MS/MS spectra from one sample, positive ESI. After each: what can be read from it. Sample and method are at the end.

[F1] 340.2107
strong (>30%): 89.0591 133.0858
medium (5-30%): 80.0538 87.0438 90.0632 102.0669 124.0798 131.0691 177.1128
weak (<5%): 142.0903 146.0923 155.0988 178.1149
Fragments with one fitting formula: 133.0858 C6H13O3+, 87.0438 C4H7O2+. Commonly read as 133.0858 (polyethylene glycol unit), though other structures fit. It comes off at 2.7 min.

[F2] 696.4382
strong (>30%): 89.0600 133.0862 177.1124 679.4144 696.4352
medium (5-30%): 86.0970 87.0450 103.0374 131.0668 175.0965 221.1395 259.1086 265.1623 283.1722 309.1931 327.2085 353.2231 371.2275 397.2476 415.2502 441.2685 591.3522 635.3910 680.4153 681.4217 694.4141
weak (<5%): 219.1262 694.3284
Ion formula probably C30H66NO16+. This ion alone may not settle the call. (p = 0.55). It comes off at 2.8 min.
Annotated peaks: 87.0450 C4H7O2+ | 89.0600 C4H9O2+ | 133.0862 C6H13O3+ | 175.0965 C8H15O4+ | 177.1124 C8H17O4+ | 371.2275 C16H35O9+ | 696.4352 precursor

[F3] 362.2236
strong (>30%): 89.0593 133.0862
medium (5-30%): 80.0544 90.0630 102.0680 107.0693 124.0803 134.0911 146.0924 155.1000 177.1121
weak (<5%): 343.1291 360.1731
Fragments with one fitting formula: 146.0924 C5H12N3O2+, 133.0862 C6H13O3+, 89.0593 C4H9O2+. Commonly read as 133.0862 (polyethylene glycol unit), 89.0593 (polyethylene glycol unit), though other structures fit. It comes off at 2.8 min.

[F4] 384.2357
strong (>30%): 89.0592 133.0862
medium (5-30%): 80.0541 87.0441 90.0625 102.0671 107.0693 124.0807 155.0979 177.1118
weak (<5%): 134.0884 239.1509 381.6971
Fragments with one fitting formula: 133.0862 C6H13O3+, 89.0592 C4H9O2+, 87.0441 C4H7O2+. Commonly read as 133.0862 (polyethylene glycol unit), 89.0592 (polyethylene glycol unit), though other structures fit. It comes off at 2.8 min.

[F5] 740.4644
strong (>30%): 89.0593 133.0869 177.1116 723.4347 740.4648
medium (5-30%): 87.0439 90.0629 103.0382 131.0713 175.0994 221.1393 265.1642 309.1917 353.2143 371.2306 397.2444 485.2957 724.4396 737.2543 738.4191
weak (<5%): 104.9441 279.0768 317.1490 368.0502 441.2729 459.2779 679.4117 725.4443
[M+NH4]+ of C32H66O17; best candidate, uncertain: HO-PEG16-OH, OCCOCCOCCOCCOCCOCCOCCOCCOCCOCCOCCOCCOCCOCCOCCOCCO. Class: Organooxygen compounds. (p = 0.66). It comes off at 2.8 min.
Structure candidates for C32H66O17 [M+NH4]+, most likely first: HO-PEG16-OH, OCCOCCOCCOCCOCCOCCOCCOCCOCCOCCOCCOCCOCCOCCOCCOCCO: 66% | something else: 34%
Annotated peaks: 87.0439 C4H7O2+ | 89.0593 C4H9O2+ | 103.0382 C4H7O3+ | 131.0713 C6H11O3+ | 133.0869 C6H13O3+ | 175.0994 C11H13NO+• | 177.1116 C8H17O4+ | 221.1393 C10H21O5+ | 265.1642 C12H25O6+ | 309.1917 C14H29O7+ | 371.2306 C19H33NO6+• | 397.2444 C18H37O9+ | 679.4117 C30H63O16+ (C2H7NO lost) | 723.4347 C32H67O17+ (NH3 lost) | 740.4648 precursor

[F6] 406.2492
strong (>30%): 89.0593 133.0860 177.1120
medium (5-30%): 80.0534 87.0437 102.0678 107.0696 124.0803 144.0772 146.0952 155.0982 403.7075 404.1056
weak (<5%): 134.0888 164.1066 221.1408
Fragments with one fitting formula: 133.0860 C6H13O3+, 89.0593 C4H9O2+, 87.0437 C4H7O2+. Commonly read as 133.0860 (polyethylene glycol unit), 89.0593 (polyethylene glycol unit), though other structures fit. It comes off at 2.8 min.

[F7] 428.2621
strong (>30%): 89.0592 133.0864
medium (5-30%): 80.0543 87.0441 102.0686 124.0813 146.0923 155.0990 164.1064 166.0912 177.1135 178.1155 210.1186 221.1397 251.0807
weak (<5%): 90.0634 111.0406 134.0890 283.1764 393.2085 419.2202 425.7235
Fragments with one fitting formula: 146.0923 C5H12N3O2+, 133.0864 C6H13O3+, 89.0592 C4H9O2+, 87.0441 C4H7O2+. Commonly read as 133.0864 (polyethylene glycol unit), 89.0592 (polyethylene glycol unit), though other structures fit. It comes off at 2.8 min.

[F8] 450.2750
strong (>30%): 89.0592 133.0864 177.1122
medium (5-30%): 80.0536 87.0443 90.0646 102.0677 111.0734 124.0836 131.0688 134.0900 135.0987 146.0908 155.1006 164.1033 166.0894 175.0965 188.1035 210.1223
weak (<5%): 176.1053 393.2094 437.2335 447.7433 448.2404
Fragments with one fitting formula: 133.0864 C6H13O3+, 89.0592 C4H9O2+, 87.0443 C4H7O2+. Commonly read as 133.0864 (polyethylene glycol unit), 89.0592 (polyethylene glycol unit), though other structures fit. It comes off at 2.8 min.

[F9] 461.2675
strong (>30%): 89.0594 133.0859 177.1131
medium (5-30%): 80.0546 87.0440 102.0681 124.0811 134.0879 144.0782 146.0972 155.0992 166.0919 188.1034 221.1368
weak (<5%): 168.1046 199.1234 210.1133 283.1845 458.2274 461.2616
Fragments with one fitting formula: 133.0859 C6H13O3+, 89.0594 C4H9O2+, 87.0440 C4H7O2+. Commonly read as 133.0859 (polyethylene glycol unit), 89.0594 (polyethylene glycol unit), though other structures fit. It comes off at 2.8 min.

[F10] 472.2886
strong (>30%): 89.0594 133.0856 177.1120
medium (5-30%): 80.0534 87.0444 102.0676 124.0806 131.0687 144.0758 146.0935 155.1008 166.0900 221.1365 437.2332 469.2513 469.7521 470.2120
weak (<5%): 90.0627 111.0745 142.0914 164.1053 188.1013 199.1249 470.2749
Fragments with one fitting formula: 133.0856 C6H13O3+, 89.0594 C4H9O2+, 87.0444 C4H7O2+. Commonly read as 133.0856 (polyethylene glycol unit), 89.0594 (polyethylene glycol unit), though other structures fit. It comes off at 2.8 min.

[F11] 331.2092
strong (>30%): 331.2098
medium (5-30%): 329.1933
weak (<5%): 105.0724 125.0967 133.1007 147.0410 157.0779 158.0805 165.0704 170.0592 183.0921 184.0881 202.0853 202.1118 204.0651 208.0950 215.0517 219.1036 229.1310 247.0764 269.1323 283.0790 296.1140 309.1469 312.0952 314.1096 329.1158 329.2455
Ion formula C15H32NaO6+; adduct and structure open. This ion alone may not settle the call. It comes off at 2.9 min.

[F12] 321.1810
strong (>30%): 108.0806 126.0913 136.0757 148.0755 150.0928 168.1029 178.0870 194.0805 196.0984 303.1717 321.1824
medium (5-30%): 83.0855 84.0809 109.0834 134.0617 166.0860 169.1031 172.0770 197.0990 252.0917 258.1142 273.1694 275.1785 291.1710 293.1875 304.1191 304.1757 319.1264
Ion formula C17H25N2O4+; adduct and structure open. A better scan would help confirm this. It comes off at 2.9 min.

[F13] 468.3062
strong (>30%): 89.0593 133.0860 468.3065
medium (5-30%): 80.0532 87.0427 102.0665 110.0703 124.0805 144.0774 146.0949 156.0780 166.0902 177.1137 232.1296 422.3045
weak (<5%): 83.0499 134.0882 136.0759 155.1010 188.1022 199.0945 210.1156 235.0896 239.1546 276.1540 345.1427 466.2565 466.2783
Ion formula probably C24H42N3O6+. A better scan would help confirm this. (p = 0.71). It comes off at 2.9 min.
Annotated peaks: 83.0499 C5H7O+ | 102.0665 C3H8N3O+ | 110.0703 C5H8N3+ | 136.0759 C8H10NO+ | 144.0774 C5H10N3O2+ | 188.1022 C7H14N3O3+ | 232.1296 C9H18N3O4+ | 239.1546 C16H19N2+ | 468.3065 precursor

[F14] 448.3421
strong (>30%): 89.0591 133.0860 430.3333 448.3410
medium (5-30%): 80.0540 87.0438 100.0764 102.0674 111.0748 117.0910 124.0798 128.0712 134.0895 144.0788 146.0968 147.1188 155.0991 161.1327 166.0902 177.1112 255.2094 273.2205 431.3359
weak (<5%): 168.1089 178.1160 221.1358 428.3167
Ion formula C27H46NO4+; adduct and structure open. (p = 0.91). It comes off at 2.9 min.
Annotated peaks: 87.0438 C4H7O2+ | 100.0764 C5H10NO+ | 117.0910 C6H13O2+ | 128.0712 C6H10NO2+ | 146.0968 C10H12N+ | 161.1327 C12H17+ | 273.2205 C19H29O+ | 448.3410 precursor

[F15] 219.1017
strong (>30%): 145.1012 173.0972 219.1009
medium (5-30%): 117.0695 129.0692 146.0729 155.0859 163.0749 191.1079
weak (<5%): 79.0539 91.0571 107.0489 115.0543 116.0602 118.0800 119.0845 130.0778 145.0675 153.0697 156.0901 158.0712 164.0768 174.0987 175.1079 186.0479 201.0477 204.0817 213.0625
Ion formula C13H15O3+; adduct and structure open. Class: Phenylpropanoic acids. (p = 1.00). It comes off at 3.0 min.
Structure candidates for C13H16O4 [M+H-H2O]+, most likely first: Ibuprofen carboxy acid, CC(Cc1ccc(C(C)C(=O)O)cc1)C(=O)O: 30% | something else: 70%
Annotated peaks: 79.0539 C6H7+ | 107.0489 C7H7O+ | 115.0543 C9H7+ | 117.0695 C9H9+ | 129.0692 C10H9+ (C3H6O3 lost) | 145.1012 C11H13+ (C2H2O3 lost) | 146.0729 C10H10O+• | 153.0697 C12H9+ (CH6O3 lost) | 155.0859 C12H11+ (CH2O2 + H2O lost) | 163.0749 C10H11O2+ (C3H4O lost) | 219.1009 precursor

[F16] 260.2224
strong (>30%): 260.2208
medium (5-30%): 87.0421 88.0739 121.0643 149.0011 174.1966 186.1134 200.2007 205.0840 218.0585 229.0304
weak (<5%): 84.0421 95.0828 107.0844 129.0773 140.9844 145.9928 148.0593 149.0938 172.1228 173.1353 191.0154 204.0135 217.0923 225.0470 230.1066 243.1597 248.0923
Ion formula probably C14H30NO3+. It comes off at 3.0 min.

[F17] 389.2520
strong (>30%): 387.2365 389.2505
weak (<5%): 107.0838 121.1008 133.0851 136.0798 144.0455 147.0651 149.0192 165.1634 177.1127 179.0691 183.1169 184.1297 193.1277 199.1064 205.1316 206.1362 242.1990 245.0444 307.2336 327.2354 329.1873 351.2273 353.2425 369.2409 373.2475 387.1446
Fragments with one fitting formula: 165.1634 C12H21+, 147.0651 C6H11O4+, 121.1008 C9H13+. It comes off at 3.1 min.

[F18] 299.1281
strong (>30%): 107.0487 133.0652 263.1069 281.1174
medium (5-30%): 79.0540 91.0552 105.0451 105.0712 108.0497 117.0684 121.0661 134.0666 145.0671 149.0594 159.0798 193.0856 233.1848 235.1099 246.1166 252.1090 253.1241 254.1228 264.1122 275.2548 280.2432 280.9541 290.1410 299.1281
[M+H]+ of C18H18O4, probably Enterolactone, O=C1OCC(Cc2cccc(O)c2)C1Cc1cccc(O)c1. Class: Furanoid lignans. (p = 0.86). It comes off at 3.1 min.
Structure candidates for C18H18O4 [M+H]+, most likely first: Enterolactone, O=C1OCC(Cc2cccc(O)c2)C1Cc1cccc(O)c1: 86% | something else: 14%
Annotated peaks: 79.0540 C6H7+ | 107.0487 C7H7O+ from *Cc1cccc(O)c1 | 133.0652 C9H9O+ | 149.0594 C9H9O2+ | 159.0798 C11H11O+ | 193.0856 C11H13O3+ | 263.1069 C18H15O2+ (2 H2O lost) | 281.1174 C18H17O3+ (H2O lost) | 299.1281 precursor

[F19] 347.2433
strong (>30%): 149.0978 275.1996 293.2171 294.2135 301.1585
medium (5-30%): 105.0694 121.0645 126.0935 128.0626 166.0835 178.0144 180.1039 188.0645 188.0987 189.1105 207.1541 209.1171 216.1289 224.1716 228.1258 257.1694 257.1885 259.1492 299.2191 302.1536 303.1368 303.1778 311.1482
Ion C18H35O6+, likely [M+H]+ of C18H34O6; structure open. Some main peaks are unassigned, so the spectrum may be mixed. It comes off at 3.2 min.

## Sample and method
Species: Homo sapiens
Mass spectrometer: maXis
Material: feces (swab extract)
Extract: 90% ethanol
Title: AMG 500 09202016
